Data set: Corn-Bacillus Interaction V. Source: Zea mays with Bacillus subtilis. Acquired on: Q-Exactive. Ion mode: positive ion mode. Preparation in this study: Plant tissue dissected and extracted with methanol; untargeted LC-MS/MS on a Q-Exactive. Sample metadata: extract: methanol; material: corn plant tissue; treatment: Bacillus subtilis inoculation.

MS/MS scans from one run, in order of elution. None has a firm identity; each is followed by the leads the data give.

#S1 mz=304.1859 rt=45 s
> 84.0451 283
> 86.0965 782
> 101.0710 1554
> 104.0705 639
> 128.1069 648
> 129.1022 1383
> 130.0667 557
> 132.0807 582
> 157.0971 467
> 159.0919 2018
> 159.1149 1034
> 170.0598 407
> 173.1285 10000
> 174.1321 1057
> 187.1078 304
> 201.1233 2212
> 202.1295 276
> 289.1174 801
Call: Ion C13H26N3O5+, likely [M+H]+ of C13H25N3O5; structure open. Confidence 0.81.
Peaks:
- 86.0965 = C5H12N+
- 101.0710 = C4H9N2O+
- 104.0705 = C4H10NO2+
- 128.1069 = C7H14NO+ loss of C6H12N2O4
- 129.1022 = C6H13N2O+ loss of C7H13NO4
- 132.0807 = C9H10N+ loss of C4H16N2O5
- 157.0971 = C7H13N2O2+ loss of C6H13NO3
- 159.0919 = C10H11N2+ loss of C3H15NO5
- 173.1285 = C8H17N2O2+ loss of C5H9NO3
- 201.1233 = C9H17N2O3+ loss of C4H9NO2

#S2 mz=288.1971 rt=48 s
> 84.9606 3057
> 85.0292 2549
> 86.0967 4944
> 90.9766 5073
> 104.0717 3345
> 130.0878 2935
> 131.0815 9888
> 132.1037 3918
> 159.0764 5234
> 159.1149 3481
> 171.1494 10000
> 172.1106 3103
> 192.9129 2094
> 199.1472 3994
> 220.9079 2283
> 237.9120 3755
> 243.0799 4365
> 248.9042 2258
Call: Low-mass fragments fit 104.0717 C4H10NO2+, 86.0967 C5H12N+, 85.0292 C4H5O2+. Commonly read as 86.0967 (leucine or isoleucine immonium), though other structures fit.

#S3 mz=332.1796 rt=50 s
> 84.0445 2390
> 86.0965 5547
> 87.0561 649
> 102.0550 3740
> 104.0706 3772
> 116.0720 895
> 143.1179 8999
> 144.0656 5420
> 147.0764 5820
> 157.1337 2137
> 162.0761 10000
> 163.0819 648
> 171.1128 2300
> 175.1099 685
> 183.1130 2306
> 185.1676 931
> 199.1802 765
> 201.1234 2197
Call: Tentative composition C14H26N3O6+. Confidence 0.53.
Peaks:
- 84.0445 = C4H6NO+
- 86.0965 = C5H12N+
- 87.0561 = C3H7N2O+
- 102.0550 = C4H8NO2+
- 104.0706 = C4H10NO2+
- 143.1179 = C7H15N2O+ loss of C7H11NO5
- 144.0656 = C6H10NO3+ loss of C8H16N2O3
- 147.0764 = C5H11N2O3+ loss of C9H15NO3
- 157.1337 = C8H17N2O+ loss of C6H9NO5
- 162.0761 = C6H12NO4+ loss of C8H14N2O2
- 171.1128 = C8H15N2O2+ loss of C6H11NO4
- 183.1130 = C9H15N2O2+ loss of C5H11NO4
- 199.1802 = C11H23N2O+ loss of C3H3NO5
- 201.1234 = C9H17N2O3+ loss of C5H9NO3

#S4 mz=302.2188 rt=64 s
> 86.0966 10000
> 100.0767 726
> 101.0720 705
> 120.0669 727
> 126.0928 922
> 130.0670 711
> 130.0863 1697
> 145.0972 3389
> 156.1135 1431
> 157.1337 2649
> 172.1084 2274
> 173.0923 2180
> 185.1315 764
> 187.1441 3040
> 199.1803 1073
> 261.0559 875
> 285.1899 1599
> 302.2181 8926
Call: Formula candidates: C13H28N5O3+ 0.86. The first would be C13H27N5O3 as [M+H]+. Assuming C13H28N5O3+: assigned ions: 199.1803 C11H23N2O+, 187.1441 C9H19N2O2+, 173.0923 C7H13N2O3+, 172.1084 C7H14N3O2+, 157.1337 C8H17N2O+, 156.1135 C7H14N3O+, 145.0972 C6H13N2O2+, 130.0863 C6H12NO2+, 101.0720 C4H9N2O+, 100.0767 C5H10NO+, 86.0966 C5H12N+.

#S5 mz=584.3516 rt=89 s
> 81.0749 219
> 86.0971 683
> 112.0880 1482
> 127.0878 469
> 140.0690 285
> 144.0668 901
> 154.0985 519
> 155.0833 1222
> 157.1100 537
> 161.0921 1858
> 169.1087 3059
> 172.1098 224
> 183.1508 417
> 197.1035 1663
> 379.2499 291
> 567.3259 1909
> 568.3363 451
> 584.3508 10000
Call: Formula candidates: C27H51N3NaO9+ 0.10. Mass differences fit NH3 to 567.3259. Low-mass fragments fit 86.0971 C5H12N+. Commonly read as 86.0971 (leucine or isoleucine immonium), though other structures fit.

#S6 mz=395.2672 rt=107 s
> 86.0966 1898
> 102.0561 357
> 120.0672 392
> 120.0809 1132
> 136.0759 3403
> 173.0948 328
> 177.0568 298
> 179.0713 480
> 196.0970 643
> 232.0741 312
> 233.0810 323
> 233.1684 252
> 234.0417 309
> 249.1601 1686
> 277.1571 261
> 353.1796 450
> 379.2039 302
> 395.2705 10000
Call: Low-mass fragments fit 120.0809 C8H10N+, 86.0966 C5H12N+. Commonly read as 120.0809 (phenylalanine immonium), 86.0966 (leucine or isoleucine immonium), though other structures fit.

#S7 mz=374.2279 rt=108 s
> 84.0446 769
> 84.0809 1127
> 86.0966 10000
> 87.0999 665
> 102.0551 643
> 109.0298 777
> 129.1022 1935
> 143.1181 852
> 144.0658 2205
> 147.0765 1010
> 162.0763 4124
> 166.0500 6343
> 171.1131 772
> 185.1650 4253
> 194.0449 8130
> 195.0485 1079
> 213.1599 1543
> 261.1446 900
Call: Ion C17H32N3O6+, likely [M+H]+ of C17H31N3O6; structure open. Confidence 0.77.
Peaks:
- 84.0446 = C4H6NO+
- 84.0809 = C5H10N+
- 86.0966 = C5H12N+
- 102.0551 = C4H8NO2+
- 129.1022 = C6H13N2O+
- 143.1181 = C7H15N2O+
- 144.0658 = C6H10NO3+
- 147.0765 = C5H11N2O3+
- 162.0763 = C6H12NO4+
- 166.0500 = C8H8NO3+
- 171.1131 = C8H15N2O2+
- 185.1650 = C10H21N2O+ loss of C7H11NO5
- 194.0449 = C9H8NO4+ loss of C8H24N2O2
- 213.1599 = C11H21N2O2+ loss of C6H11NO4
- 261.1446 = C11H21N2O5+ loss of C6H11NO

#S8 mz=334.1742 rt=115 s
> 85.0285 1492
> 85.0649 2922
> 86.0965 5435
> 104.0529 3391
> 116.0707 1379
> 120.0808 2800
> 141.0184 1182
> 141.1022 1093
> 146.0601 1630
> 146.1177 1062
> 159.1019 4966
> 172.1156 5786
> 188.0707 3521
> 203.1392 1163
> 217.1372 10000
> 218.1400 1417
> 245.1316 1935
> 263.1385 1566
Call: Low-mass fragments fit 159.1019 C8H15O3+, 120.0808 C8H10N+, 116.0707 C5H10NO2+, 86.0965 C5H12N+, 85.0285 C4H5O2+. Commonly read as 120.0808 (phenylalanine immonium), 86.0965 (leucine or isoleucine immonium), though other structures fit.
